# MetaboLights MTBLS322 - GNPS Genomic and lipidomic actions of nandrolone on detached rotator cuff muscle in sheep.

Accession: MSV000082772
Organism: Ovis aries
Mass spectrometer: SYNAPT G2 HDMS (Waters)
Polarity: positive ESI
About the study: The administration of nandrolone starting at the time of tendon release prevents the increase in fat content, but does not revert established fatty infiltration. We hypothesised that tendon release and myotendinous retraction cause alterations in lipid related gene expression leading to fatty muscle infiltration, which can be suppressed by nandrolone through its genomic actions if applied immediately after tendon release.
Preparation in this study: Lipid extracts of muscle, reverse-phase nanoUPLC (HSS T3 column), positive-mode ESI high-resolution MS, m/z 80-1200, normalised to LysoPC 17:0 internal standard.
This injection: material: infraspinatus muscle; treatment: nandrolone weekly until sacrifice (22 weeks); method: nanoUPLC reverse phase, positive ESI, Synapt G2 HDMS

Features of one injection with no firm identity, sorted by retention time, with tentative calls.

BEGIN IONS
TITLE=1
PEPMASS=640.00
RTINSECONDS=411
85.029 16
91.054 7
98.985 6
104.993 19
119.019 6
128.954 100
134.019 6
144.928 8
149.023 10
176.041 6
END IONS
Reads as inorganic or metal-containing ion. This scan alone may not settle the call. Estimated probability 0.78.

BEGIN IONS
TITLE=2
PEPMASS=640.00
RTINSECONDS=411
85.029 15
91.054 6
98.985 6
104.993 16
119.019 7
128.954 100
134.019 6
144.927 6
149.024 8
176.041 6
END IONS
Reads as inorganic or metal-containing ion. This scan alone may not settle the call. Estimated probability 0.78.

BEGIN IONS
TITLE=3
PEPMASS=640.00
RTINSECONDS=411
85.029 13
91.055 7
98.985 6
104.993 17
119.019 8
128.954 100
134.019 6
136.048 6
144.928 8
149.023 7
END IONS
Reads as inorganic or metal-containing ion. This scan alone may not settle the call. Estimated probability 0.78.
